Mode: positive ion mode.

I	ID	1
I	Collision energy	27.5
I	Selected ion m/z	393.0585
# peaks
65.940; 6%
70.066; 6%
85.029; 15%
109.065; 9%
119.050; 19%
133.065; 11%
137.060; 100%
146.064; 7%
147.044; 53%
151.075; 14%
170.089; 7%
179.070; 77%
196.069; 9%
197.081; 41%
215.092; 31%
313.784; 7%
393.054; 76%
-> Fragments with one fitting formula: 109.065 C7H9O+, 85.029 C4H5O2+, 70.066 C4H8N+. No confident formula. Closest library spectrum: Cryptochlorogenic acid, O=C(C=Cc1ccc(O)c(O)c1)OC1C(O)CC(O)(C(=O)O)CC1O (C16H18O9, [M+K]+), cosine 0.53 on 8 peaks; too weak to name it.

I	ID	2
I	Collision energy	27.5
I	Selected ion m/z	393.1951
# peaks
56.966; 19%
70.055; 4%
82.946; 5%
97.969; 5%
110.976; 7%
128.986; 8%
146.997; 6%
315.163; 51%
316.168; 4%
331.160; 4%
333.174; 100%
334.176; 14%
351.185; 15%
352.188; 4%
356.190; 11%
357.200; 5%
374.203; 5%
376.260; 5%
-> Precursor loses C2H2O to 351.185, C2H4O2 to 333.174. No confident formula. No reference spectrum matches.

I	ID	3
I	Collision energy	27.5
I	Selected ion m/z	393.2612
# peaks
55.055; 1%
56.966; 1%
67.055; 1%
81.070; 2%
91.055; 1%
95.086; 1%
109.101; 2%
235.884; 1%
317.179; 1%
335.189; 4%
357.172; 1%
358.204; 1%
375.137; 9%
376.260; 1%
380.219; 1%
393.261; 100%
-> Fragments with one fitting formula: 109.101 C8H13+, 95.086 C7H11+, 91.055 C7H7+, 81.070 C6H9+. Commonly read as 91.055 (benzyl or tropylium), though other structures fit. No confident formula. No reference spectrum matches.

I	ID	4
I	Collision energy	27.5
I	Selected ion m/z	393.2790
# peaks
67.055; 29% = C5H7+
79.055; 42% = C6H7+
81.071; 62% = C6H9+
91.055; 62% = C7H7+
93.070; 84% = C7H9+
95.050; 61% = C6H7O+
95.086; 57% = C7H11+
105.070; 100% = C8H9+
107.086; 50% = C8H11+
109.102; 27% = C8H13+
119.086; 97% = C9H11+
121.101; 45% = C9H13+
131.086; 44% = C10H11+
133.101; 50% = C10H13+
143.086; 36% = C11H11+
145.101; 65% = C11H13+
157.101; 53% = C12H13+
159.117; 43% = C12H15+
-> Likely formula C27H36O2 ([M+H]+, ion C27H37O2+). Likely class: Prenol lipids. Estimated probability 0.75.
Candidates for C27H36O2 [M+H]+, with the chance of each: 3-hydroxy-10'-apo-alpha-carotenal, CC(C=CC=O)=CC=CC=C(C)C=CC=C(C)C=CC1C(C)=CC(O)CC1(C)C, p=37% | other, p=63%

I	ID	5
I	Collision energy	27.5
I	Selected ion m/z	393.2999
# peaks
55.055; 20% = C4H7+
57.034; 31% = C3H5O+
67.055; 46% = C5H7+
79.055; 23% = C6H7+
81.071; 30% = C6H9+
85.065; 33% = C5H9O+
89.060; 77%
91.055; 21% = C7H7+
95.050; 54% = C6H7O+
95.086; 26% = C7H11+
109.065; 49% = C7H9O+
113.060; 88% = C6H9O2+
133.086; 25%
135.081; 39% = C9H11O+
155.010; 26%
195.123; 100%
273.184; 33%
291.195; 75% = C18H27O3+
-> The ion is C24H41O4+. Estimated probability 0.98.

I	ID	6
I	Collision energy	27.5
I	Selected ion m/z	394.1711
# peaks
55.055; 7% = C4H7+
79.055; 5% = C6H7+
81.071; 26% = C6H9+
85.029; 5% = C4H5O2+
91.055; 6% = C7H7+
95.086; 6% = C7H11+
97.029; 5% = C5H5O2+
105.070; 10% = C8H9+
109.065; 57% = C7H9O+
123.081; 11% = C8H11O+
133.065; 16% = C9H9O+
137.060; 13% = C8H9O2+
151.075; 40% = C9H11O2+
155.070; 6% = C8H11O3+
161.060; 8% = C10H9O2+
179.070; 100% = C10H11O3+
197.081; 48% = C10H13O4+
215.092; 83% = C10H15O5+
-> [M+NH4]+ of C16H24O10; a weak lead is loganic acid, CC1C(O)CC2C(C(=O)O)=COC(OC3OC(CO)C(O)C(O)C3O)C21 or something close to it. Estimated probability 0.69.
Candidates for C16H24O10 [M+NH4]+, with the chance of each: loganic acid, CC1C(O)CC2C(C(=O)O)=COC(OC3OC(CO)C(O)C(O)C3O)C21, p=25% | Adoxosidic acid, O=C(O)C1=COC(OC2OC(CO)C(O)C(O)C2O)C2C(CO)CCC12, p=3% | other, p=72%

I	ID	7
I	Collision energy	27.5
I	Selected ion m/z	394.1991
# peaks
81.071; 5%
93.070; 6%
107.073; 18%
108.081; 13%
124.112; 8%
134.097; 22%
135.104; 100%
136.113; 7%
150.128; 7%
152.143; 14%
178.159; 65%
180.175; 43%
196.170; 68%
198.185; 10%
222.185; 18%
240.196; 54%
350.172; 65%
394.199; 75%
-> Ranked ion formulas (unconfirmed): C22H27F3NO2+ (score 0.50, explains 100%); C17H33NO7P+ (score 0.13, explains 100%). Top candidate: [M+H]+ of C22H26F3NO2. Under C22H27F3NO2+: assigned ions: 350.172 C20H23F3NO+, 240.196 C14H26NO2+, 222.185 C14H24NO+, 198.185 C12H24NO+, 196.170 C12H22NO+, 180.175 C12H22N+, 178.159 C12H20N+, 152.143 C10H18N+, 150.128 C10H16N+, 134.097 C9H12N+, 124.112 C8H14N+, 81.071 C6H9+. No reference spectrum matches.

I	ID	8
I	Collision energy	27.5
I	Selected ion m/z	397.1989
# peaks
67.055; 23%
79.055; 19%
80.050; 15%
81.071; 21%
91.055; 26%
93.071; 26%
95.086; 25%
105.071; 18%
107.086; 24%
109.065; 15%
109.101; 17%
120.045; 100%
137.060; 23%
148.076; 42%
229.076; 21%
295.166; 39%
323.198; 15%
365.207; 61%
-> Fragments with one fitting formula: 148.076 C9H10NO+, 137.060 C8H9O2+, 109.101 C8H13+, 109.065 C7H9O+, 107.086 C8H11+, 95.086 C7H11+, 93.071 C7H9+, 91.055 C7H7+, 80.050 C5H6N+. Commonly read as 91.055 (benzyl or tropylium), though other structures fit. No confident formula. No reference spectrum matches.

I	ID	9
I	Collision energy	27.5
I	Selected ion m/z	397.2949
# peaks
55.055; 3%
67.055; 5% = C5H7+
69.071; 100% = C5H9+
71.050; 3%
79.055; 2%
81.071; 10% = C6H9+
91.055; 9% = C7H7+
95.086; 7% = C7H11+
101.097; 90% = C6H13O+
105.070; 4%
119.086; 3%
135.117; 3%
147.117; 3%
165.128; 3%
183.138; 3%
197.153; 3%
347.258; 15% = C22H35O3+
379.284; 7% = C23H39O4+
-> Likely formula C23H40O5 ([M+H]+, ion C23H41O5+). Estimated probability 0.80.

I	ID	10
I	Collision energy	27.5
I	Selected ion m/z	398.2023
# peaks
57.034; 39% = C3H5O+
61.029; 13% = C2H5O2+
69.034; 41% = C4H5O+
69.071; 35% = C5H9+
73.029; 78% = C3H5O2+
85.029; 100% = C4H5O2+
87.045; 8% = C4H7O2+
97.029; 67% = C5H5O2+
109.029; 10% = C6H5O2+
115.039; 53% = C5H7O3+
127.039; 25% = C6H7O3+
133.050; 28% = C5H9O4+
145.050; 51% = C6H9O4+
163.060; 41% = C6H11O5+
201.111; 8%
241.071; 9%
259.081; 11%
295.103; 8% = C11H19O9+
-> [M+NH4]+ of C16H28O10; a weak lead is C=C(C)CCOC1OC(COC2OCC(O)C(O)C2O)C(O)C(O)C1O or something close to it. Estimated probability 0.52.

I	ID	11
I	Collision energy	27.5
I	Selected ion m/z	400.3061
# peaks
55.055; 48% = C4H7+
57.071; 28% = C4H9+
69.071; 60% = C5H9+
70.066; 51% = C4H8N+
71.086; 44% = C5H11+
81.071; 36% = C6H9+
83.086; 52% = C6H11+
88.076; 100% = C4H10NO+
93.070; 30% = C7H9+
95.086; 28% = C7H11+
99.081; 86% = C6H11O+
102.092; 33% = C5H12NO+
149.132; 43% = C11H17+
171.138; 69% = C10H19O2+
231.159; 77% = C12H23O4+
338.342; 96%
347.257; 28%
365.268; 33%
-> Best ion formula, uncertain: C22H42NO5+. Estimated probability 0.82.

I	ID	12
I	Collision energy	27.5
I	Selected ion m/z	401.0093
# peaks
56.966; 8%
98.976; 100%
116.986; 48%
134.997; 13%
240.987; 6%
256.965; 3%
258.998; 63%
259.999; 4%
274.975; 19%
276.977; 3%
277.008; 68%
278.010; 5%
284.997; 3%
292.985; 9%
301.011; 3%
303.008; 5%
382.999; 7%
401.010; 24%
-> Reads as calcium adduct ion (CaC13H15NO9S+). Estimated probability 0.72.

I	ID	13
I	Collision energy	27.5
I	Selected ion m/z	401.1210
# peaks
76.044; 1%
85.029; 2% = C4H5O2+
98.976; 1%
175.055; 1%
181.049; 1%
185.061; 1%
203.053; 4% = C6H12NaO6+
383.129; 1%
401.120; 100% = C19H22NaO8+ (precursor)
-> Best ion formula, uncertain: C19H22NaO8+. Estimated probability 0.79.

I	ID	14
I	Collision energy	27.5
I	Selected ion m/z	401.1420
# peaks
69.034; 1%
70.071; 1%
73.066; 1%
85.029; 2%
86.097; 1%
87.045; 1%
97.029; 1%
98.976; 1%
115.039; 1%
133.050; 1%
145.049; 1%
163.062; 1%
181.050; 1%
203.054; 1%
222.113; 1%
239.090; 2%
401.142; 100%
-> Precursor loses C6H10O5 to 239.090. Fragments with one fitting formula: 133.050 C5H9O4+, 115.039 C5H7O3+, 97.029 C5H5O2+, 87.045 C4H7O2+, 86.097 C5H12N+, 85.029 C4H5O2+. Commonly read as 86.097 (leucine or isoleucine immonium), though other structures fit. No confident formula. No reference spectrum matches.

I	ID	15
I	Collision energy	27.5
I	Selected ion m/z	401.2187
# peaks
58.066; 100% = C3H8N+
86.061; 3%
86.097; 16% = C5H12N+
91.055; 3%
107.050; 3%
115.087; 49% = C5H11N2O+
118.065; 4%
132.081; 5% = C9H10N+
143.082; 68% = C6H11N2O2+
167.070; 9% = C9H11O3+
181.050; 2%
214.123; 3%
217.086; 4% = C13H13O3+
288.134; 11% = C15H18N3O3+
315.086; 5%
316.165; 3%
330.109; 7%
383.147; 6%
-> Likely formula C21H28N4O4 ([M+H]+, ion C21H29N4O4+). Estimated probability 0.74.
Candidates for C21H28N4O4 [M+H]+, with the chance of each: CC(C)CC1NC(=O)C(C)N(C)C(=O)CNC(=O)C(=Cc2ccccc2)NC1=O, p=28% | other, p=72%

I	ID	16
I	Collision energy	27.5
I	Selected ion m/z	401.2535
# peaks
55.055; 39% = C4H7+
71.050; 37% = C4H7O+
79.055; 34% = C6H7+
81.071; 100% = C6H9+
85.029; 34% = C4H5O2+
93.070; 67% = C7H9+
95.086; 75% = C7H11+
105.070; 39% = C8H9+
107.086; 86% = C8H11+
109.102; 63% = C8H13+
119.086; 68% = C9H11+
121.101; 43% = C9H13+
123.117; 67% = C9H15+
133.101; 48% = C10H13+
135.117; 90% = C10H15+
143.107; 65% = C8H15O2+
203.179; 38% = C15H23+
221.191; 41% = C15H25O+
-> Likely formula C21H36O7 ([M+H]+, ion C21H37O7+). Estimated probability 0.75.

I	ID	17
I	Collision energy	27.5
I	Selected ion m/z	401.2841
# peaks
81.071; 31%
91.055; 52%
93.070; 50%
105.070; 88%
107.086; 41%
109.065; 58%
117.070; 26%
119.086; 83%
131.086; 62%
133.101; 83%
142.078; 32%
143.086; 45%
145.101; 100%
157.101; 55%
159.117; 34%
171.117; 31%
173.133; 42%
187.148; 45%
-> Ranked ion formulas (unconfirmed): C29H37O+ (score 0.89, explains 92%). Under C29H37O+: fragment formulas: 187.148 C14H19+, 173.133 C13H17+, 171.117 C13H15+, 159.117 C12H15+, 157.101 C12H13+, 145.101 C11H13+, 143.086 C11H11+, 133.101 C10H13+, 131.086 C10H11+, 119.086 C9H11+, 117.070 C9H9+, 109.065 C7H9O+, 107.086 C8H11+, 105.070 C8H9+, 93.070 C7H9+, 91.055 C7H7+, 81.071 C6H9+. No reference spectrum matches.

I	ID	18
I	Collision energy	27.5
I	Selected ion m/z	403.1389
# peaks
79.055; 47% = C6H7+
91.055; 48% = C7H7+
95.050; 59% = C6H7O+
107.050; 38% = C7H7O+
129.070; 62% = C10H9+
151.039; 93% = C8H7O3+
153.070; 43% = C12H9+
165.055; 100% = C9H9O3+
165.070; 40% = C13H9+
203.070; 39% = C12H11O3+
227.070; 42% = C14H11O3+
255.065; 41% = C15H11O4+
283.060; 42% = C16H11O5+
283.097; 54% = C17H15O4+
301.071; 64% = C16H13O6+
315.122; 74%
325.107; 41%
353.101; 83%
-> Likely formula C21H22O8 ([M+H]+, ion C21H23O8+). Estimated probability 0.84.

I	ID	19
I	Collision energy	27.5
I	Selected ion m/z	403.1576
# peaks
70.935; 1%
72.081; 1%
85.029; 1%
86.097; 1%
151.039; 1%
201.037; 1%
275.073; 1%
333.079; 31% = C11H18NaO10+
334.083; 1%
335.095; 13% = C11H20NaO10+
403.157; 100% = C16H28NaO10+ (precursor)
-> [M+Na]+ of C16H28O10; a weak lead is C=CC(C)(C)OC1OC(COC2OCC(O)(CO)C2O)C(O)C(O)C1O or something close to it. Estimated probability 0.60.
Candidates for C16H28O10 [M+Na]+, with the chance of each: C=CC(C)(C)OC1OC(COC2OCC(O)(CO)C2O)C(O)C(O)C1O, p=12% | Prenyl apiosyl-(1->6)-glucoside, CC(C)=CCOC1OC(COC2OCC(O)(CO)C2O)C(O)C(O)C1O, p=7% | Pentose-Hexose + C5H9, CC(C)=CCOC1OC(COC2OCC(O)C(O)C2O)C(O)C(O)C1O, p=5% | other, p=76%

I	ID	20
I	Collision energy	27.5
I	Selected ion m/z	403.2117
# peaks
81.071; 41% = C6H9+
117.070; 38% = C9H9+
128.062; 39% = C10H8+•
129.070; 74% = C10H9+
141.070; 72% = C11H9+
143.086; 51% = C11H11+
155.085; 60% = C12H11+
167.085; 64% = C13H11+
169.065; 40% = C12H9O+
169.101; 54% = C13H13+
181.101; 39% = C14H13+
279.175; 41% = C20H23O+
297.184; 41%
307.157; 61%
325.179; 100%
335.164; 50% = C22H23O3+
353.175; 72% = C22H25O4+
403.213; 39% = C23H31O6+ (precursor)
-> The ion is C23H31O6+. Estimated probability 1.00.

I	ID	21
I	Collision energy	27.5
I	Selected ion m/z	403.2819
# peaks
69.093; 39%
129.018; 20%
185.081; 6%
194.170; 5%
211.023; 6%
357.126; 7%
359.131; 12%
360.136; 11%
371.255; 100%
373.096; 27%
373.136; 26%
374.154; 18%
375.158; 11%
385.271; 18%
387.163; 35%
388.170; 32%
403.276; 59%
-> Precursor loses CH4O to 371.255. Fragments with one fitting formula: 129.018 C5H5O4+. No confident formula. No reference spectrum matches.

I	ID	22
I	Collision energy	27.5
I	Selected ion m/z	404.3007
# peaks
55.055; 23% = C4H7+
57.034; 19% = C3H5O+
67.055; 65% = C5H7+
71.086; 21% = C5H11+
79.055; 40% = C6H7+
81.071; 64% = C6H9+
91.055; 27% = C7H7+
93.070; 51% = C7H9+
95.086; 26% = C7H11+
99.081; 27% = C6H11O+
105.070; 19% = C8H9+
107.086; 26% = C8H11+
149.133; 19% = C11H17+
151.112; 21% = C10H15O+
159.117; 21% = C12H15+
177.127; 25% = C12H17O+
269.175; 100%
351.253; 35% = C21H35O4+
-> Likely formula C21H38O6 ([M+NH4]+, ion C21H42NO6+). Estimated probability 0.96.

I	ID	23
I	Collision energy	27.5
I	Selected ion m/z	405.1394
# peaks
81.071; 5% = C6H9+
85.029; 11% = C4H5O2+
95.050; 40% = C6H7O+
97.029; 8% = C5H5O2+
123.008; 5%
123.044; 22% = C7H7O2+
125.024; 78% = C6H5O3+
137.060; 8% = C8H9O2+
139.039; 18% = C7H7O3+
141.055; 5% = C7H9O3+
151.039; 38% = C8H7O3+
165.055; 19% = C9H9O3+
167.034; 11% = C8H7O4+
169.050; 7% = C8H9O4+
211.060; 100% = C10H11O5+
229.071; 19% = C10H13O6+
243.086; 20% = C11H15O6+
259.111; 16%
-> [M+H]+ of C17H24O11; a weak lead is Kingiside, COC(=O)C1=COC(OC2OC(CO)C(O)C(O)C2O)C2C(C)OC(=O)CC12 or something close to it. Estimated probability 0.68.
Candidates for C17H24O11 [M+H]+, with the chance of each: Kingiside, COC(=O)C1=COC(OC2OC(CO)C(O)C(O)C2O)C2C(C)OC(=O)CC12, p=68% | COC(=O)C1=COC(OC2OC(CO)C(O)C(O)C2O)C(C2CO2)C1CC=O, p=6% | other, p=26%

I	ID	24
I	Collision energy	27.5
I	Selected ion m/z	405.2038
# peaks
55.055; 43% = C4H7+
67.055; 50% = C5H7+
69.071; 53% = C5H9+
79.055; 59% = C6H7+
81.070; 53% = C6H9+
91.055; 60% = C7H7+
93.070; 54% = C7H9+
95.086; 42% = C7H11+
104.993; 58%
105.070; 51% = C8H9+
119.086; 45% = C9H11+
121.102; 37% = C9H13+
133.101; 36% = C10H13+
209.114; 40% = C10H18NaO3+
299.197; 41%
369.243; 66%
387.210; 100%
387.253; 56%
-> Best ion formula, uncertain: C24H30NaO4+. Estimated probability 0.83.

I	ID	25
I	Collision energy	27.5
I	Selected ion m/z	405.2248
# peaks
55.055; 1% = C4H7+
67.055; 1% = C5H7+
67.880; 1%
69.071; 1% = C5H9+
79.055; 2% = C6H7+
81.070; 2% = C6H9+
91.055; 1% = C7H7+
95.086; 1% = C7H11+
107.086; 1% = C8H11+
109.101; 1% = C8H13+
123.117; 1% = C9H15+
135.116; 1% = C10H15+
137.060; 1% = C8H9O2+
145.101; 1% = C11H13+
149.061; 1% = C9H9O2+
166.060; 1%
269.138; 1% = C14H21O5+
405.225; 100% = C21H34NaO6+ (precursor)
-> Best ion formula, uncertain: C21H34NaO6+. Estimated probability 0.81.
